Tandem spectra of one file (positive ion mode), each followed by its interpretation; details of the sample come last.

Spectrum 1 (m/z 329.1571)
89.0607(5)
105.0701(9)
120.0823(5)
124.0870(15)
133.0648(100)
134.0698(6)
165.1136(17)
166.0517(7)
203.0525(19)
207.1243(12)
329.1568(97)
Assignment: Small ions: 165.1136 C8H13N4+, 124.0870 C6H10N3+, 105.0701 C8H9+. Tentative formulas, best first: C12H21N6O5+ (score 0.20, explains 64%). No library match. RT 107 s.

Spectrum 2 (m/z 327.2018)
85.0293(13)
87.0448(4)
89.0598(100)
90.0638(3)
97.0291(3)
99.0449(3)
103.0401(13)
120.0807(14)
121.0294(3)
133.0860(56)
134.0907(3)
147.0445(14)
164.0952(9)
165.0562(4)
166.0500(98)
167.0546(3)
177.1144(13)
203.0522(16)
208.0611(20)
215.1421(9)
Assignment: Small ions: 133.0860 C6H13O3+, 120.0807 C8H10N+, 89.0598 C4H9O2+. Commonly read as 133.0860 (polyethylene glycol unit), 89.0598 (polyethylene glycol unit), though other structures fit. No confident formula. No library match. RT 108 s.

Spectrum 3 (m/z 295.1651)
84.9598(2)
107.0492(6) <C7H7O+ loss of C8H16N2O3>
130.0511(1)
133.0663(1)
134.0600(8) <C8H8NO+ loss of C7H15NO3>
148.0759(4) <C9H10NO+ loss of C6H13NO3>
158.9299(1)
176.0705(4) <C10H10NO2+ loss of C5H13NO2>
176.9410(1)
177.0572(4) <C13H7N+•>
186.9242(1)
204.9334(2)
214.9211(1)
232.9284(12)
234.1125(9) <C13H16NO3+ loss of C2H7NO>
235.1213(2)
235.1441(25) <C13H19N2O2+ loss of C2H4O2>
236.1474(5)
250.9388(7)
295.1648(100) <C15H23N2O4+ precursor>
Assignment: [M+H]+ of C15H22N2O4; a weak lead is H-Tyr-Leu-OH, CC(C)CC(NC(=O)C(N)Cc1ccc(O)cc1)C(=O)O or something close to it. This scan alone may not settle the call. Estimated probability 0.63. RT 108 s.
Structure candidates for C15H22N2O4 [M+H]+, most likely first: H-Tyr-Leu-OH, CC(C)CC(NC(=O)C(N)Cc1ccc(O)cc1)C(=O)O 6%; H-Tyr-Ile-OH, CCC(C)C(NC(=O)C(N)Cc1ccc(O)cc1)C(=O)O 5%; CCCCC(NC(=O)C(N)Cc1ccc(O)cc1)C(=O)O 3%; none of these 86%

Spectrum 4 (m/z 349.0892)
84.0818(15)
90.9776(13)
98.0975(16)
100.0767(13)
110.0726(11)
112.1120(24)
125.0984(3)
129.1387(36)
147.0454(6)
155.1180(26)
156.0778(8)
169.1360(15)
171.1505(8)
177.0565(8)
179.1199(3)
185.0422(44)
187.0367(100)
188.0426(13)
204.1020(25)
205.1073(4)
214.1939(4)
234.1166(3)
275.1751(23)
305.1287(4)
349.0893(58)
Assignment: Mass differences fit C6H10O5 to 187.0367. Small ions: 155.1180 C8H15N2O+, 129.1387 C7H17N2+, 112.1120 C7H14N+. Tentative formulas, best first: C13H21N2O5S2+ (score 0.17, explains 60%). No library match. RT 109 s.

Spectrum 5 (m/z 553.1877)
85.0285(10) <C4H5O2+>
110.0612(4)
127.0403(3)
138.0566(4)
145.0515(5)
166.0500(75) <C8H8NO3+>
167.0556(7)
194.0448(100) <C9H8NO4+>
195.0480(11)
212.0554(46) <C9H10NO5+>
213.0615(6)
Assignment: [M+NH4]+ of C21H29NO15; a weak lead is DIBOA dihexose, COc1ccc2c(c1)OC(OC1OC(CO)C(O)C(OC3OC(CO)C(O)C(O)C3O)C1O)C(=O)N2O or something close to it. Estimated probability 0.53. RT 109 s.
Structure candidates for C21H29NO15 [M+NH4]+, most likely first: DIBOA dihexose, COc1ccc2c(c1)OC(OC1OC(CO)C(O)C(OC3OC(CO)C(O)C(O)C3O)C1O)C(=O)N2O 26%; COc1ccc2c(c1)OC(OC1OC(CO)C(O)C(O)C1O)C(=O)N2OC1OC(CO)C(O)C(O)C1O 13%; COc1ccc2c(c1)OC(OC1OC(COC3OC(CO)C(O)C(O)C3O)C(O)C(O)C1O)C(=O)N2O (in silico) 5%; COc1ccc2c(c1)OC(OC1OC(CO)C(OC3OC(CO)C(O)C(O)C3O)C(O)C1O)C(=O)N2O (in silico) 3%; DIMBOA + O-Hex-Hex, COc1ccc2c(c1)OC(OC1OC(CO)C(O)C(O)C1OC1OC(CO)C(O)C(O)C1O)C(=O)N2O (in silico) 3%; none of these 50%

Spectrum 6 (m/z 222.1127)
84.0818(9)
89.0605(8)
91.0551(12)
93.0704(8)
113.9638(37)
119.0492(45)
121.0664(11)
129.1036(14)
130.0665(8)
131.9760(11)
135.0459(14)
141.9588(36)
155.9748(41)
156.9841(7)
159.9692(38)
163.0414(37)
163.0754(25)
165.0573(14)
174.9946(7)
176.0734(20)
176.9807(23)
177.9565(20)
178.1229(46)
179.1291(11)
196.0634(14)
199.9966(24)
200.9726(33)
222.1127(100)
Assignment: Best ion formula, uncertain: C12H16NO3+. Much of the strong signal is not assigned to this ion. RT 110 s.

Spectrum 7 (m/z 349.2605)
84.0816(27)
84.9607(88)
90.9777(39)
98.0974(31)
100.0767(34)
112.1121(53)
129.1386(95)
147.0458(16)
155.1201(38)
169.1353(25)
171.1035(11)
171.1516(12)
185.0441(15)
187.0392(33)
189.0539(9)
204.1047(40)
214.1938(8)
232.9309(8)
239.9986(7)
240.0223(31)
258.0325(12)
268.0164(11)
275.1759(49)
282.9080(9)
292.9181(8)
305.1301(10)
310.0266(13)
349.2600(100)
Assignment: Small ions: 129.1386 C7H17N2+, 112.1121 C7H14N+, 84.0816 C5H10N+. Commonly read as 84.0816 (lysine or pipecolate immonium), though other structures fit. No confident formula. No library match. RT 111 s.

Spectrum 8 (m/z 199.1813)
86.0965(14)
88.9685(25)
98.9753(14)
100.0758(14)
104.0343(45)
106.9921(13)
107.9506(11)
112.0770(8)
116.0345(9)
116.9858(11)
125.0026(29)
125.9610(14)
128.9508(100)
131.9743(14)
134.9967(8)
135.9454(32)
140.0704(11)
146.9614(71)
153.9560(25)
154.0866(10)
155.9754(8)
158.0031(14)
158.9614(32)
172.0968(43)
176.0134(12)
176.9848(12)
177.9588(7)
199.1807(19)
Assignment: Best ion formula, uncertain: C11H23N2O+. The call may need more than this one scan. Much of the strong signal is not assigned to this ion. RT 112 s.

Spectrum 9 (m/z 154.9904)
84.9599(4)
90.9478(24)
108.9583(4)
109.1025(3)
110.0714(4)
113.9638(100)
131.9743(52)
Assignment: Reads as inorganic or metal-containing ion. Estimated probability 0.80. RT 112 s.

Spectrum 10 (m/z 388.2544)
86.0972(5)
89.0598(100) <C4H9O2+ (*CCOCCO)>
124.9290(3)
133.0861(61) <C6H13O3+ (*CCOCCOCCO)>
134.0912(4)
155.0720(3)
177.1143(16) <C11H15NO+•>
225.1111(6)
226.1167(3)
227.0892(31)
238.0462(3)
296.7985(4)
371.1927(3)
371.2357(20)
372.2336(4)
Assignment: [M+NH4]+ of C16H34O9, probably Octaethylene glycol, OCCOCCOCCOCCOCCOCCOCCOCCO. Estimated probability 0.74. RT 112 s.
Structure candidates for C16H34O9 [M+NH4]+, most likely first: Octaethylene glycol, OCCOCCOCCOCCOCCOCCOCCOCCO 74%; none of these 26%

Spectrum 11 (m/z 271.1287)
110.0601(6) <C6H8NO+ loss of C6H11NO4>
138.0550(29) <C7H8NO2+ loss of C5H11NO3>
166.0500(100) <C8H8NO3+ loss of C4H11NO2>
167.0536(10)
194.0449(17) <C9H8NO4+ loss of C3H11NO>
226.0713(12) <C10H12NO5+ loss of C2H7N>
Assignment: Best ion formula, uncertain: C12H19N2O5+. Estimated probability 0.52. RT 113 s.
Structure candidates for C12H15NO5 [M+NH4]+, most likely first: CCOC1Oc2cc(OC)ccc2N(OC)C1=O (in silico) 11%; none of these 89%

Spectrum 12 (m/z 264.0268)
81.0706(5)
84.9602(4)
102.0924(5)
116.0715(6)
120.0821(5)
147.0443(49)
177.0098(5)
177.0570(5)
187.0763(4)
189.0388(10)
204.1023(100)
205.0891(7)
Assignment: Composition C10H11KNO5+; not identified further. This ion alone may not settle the call. Much of the strong signal is not assigned to this ion. RT 113 s.

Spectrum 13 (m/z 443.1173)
98.9760(7)
113.0219(8) <C3H6NaO3+>
116.9865(7)
127.0388(8) <C6H7O3+>
141.0534(6)
157.0488(7) <C7H9O4+>
158.0565(8)
161.0219(31) <C7H6NaO3+>
162.0286(6) <C7H7NaO3+•>
169.0496(9) <C8H9O4+>
184.0364(8) <C8H8O5+•>
185.0444(16) <C8H9O5+>
186.0521(22) <C8H10O5+•>
193.0472(42) <C8H10NaO4+>
201.0395(19) <C8H9O6+>
218.0420(8) <C8H10O7+•>
219.0193(7)
220.0236(5)
237.0314(7)
238.0335(7)
274.0702(18)
281.0690(6)
324.0861(9)
396.0732(8)
412.1051(25)
413.1086(6)
414.0847(6)
443.1162(100) <C17H24NaO12+ precursor>
Assignment: C17H24NaO12+; most likely C17H24O12 as [M+Na]+. No structure assigned. This scan alone may not settle the call. Estimated probability 0.73. RT 113 s.

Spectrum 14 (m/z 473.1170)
160.0370(7) <C7H7NNaO2+>
193.0472(5) <C8H10NaO4+>
225.0734(6) <C9H14NaO5+>
248.0529(100) <C10H11NNaO5+>
249.0561(13)
Assignment: Best ion formula, uncertain: C20H22N2NaO10+. Estimated probability 0.57. RT 113 s.

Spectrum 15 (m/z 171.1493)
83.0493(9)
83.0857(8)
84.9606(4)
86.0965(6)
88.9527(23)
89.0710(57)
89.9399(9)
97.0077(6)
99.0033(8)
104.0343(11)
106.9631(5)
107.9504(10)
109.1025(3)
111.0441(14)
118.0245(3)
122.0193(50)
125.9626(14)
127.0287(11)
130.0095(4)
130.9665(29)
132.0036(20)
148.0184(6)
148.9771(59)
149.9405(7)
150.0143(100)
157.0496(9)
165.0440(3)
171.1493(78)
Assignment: Best ion formula, uncertain: C9H19N2O+. The call may need more than this one scan. Much of the strong signal is not assigned to this ion. RT 114 s.

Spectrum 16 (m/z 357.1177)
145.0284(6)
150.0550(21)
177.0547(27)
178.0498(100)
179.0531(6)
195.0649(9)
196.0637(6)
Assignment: Composition C16H21O9+; not identified further. This scan alone may not settle the call. Much of the strong signal is not assigned to this ion. RT 114 s.

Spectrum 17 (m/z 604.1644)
185.0421(33) <C6H10NaO5+>
217.0472(7) <C10H10NaO4+>
218.0424(7) <C9H9NNaO4+>
248.0529(40) <C10H11NNaO5+>
249.0563(5)
379.1001(100) <C16H20NaO9+>
380.0969(90)
381.1003(11)
Assignment: C26H31NNaO14+; most likely C26H31NO14 as [M+Na]+. No structure assigned. Estimated probability 0.76. RT 114 s.

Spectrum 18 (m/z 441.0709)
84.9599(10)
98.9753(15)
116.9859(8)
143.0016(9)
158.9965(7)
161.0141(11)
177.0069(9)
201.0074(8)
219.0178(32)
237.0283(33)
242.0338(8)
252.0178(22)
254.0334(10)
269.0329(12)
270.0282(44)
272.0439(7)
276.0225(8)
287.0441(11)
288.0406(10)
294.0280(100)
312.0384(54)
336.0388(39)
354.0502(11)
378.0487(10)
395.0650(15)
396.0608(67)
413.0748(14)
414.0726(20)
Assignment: Reads as metal adduct ion. Estimated probability 0.64. RT 115 s.

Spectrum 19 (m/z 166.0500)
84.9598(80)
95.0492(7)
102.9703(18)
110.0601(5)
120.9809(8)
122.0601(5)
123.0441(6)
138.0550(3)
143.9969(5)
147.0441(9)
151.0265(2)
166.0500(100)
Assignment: Composition C8H8NO3+; not identified further. May be an in-source fragment. RT 115 s.

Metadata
Species: Zea mays
Mass spectrometer: Q-Exactive
Preparation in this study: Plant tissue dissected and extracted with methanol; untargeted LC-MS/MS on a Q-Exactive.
Material: corn plant tissue
Treatment: untreated control
Extract: methanol
Title: Corn-Bacillus Interaction V
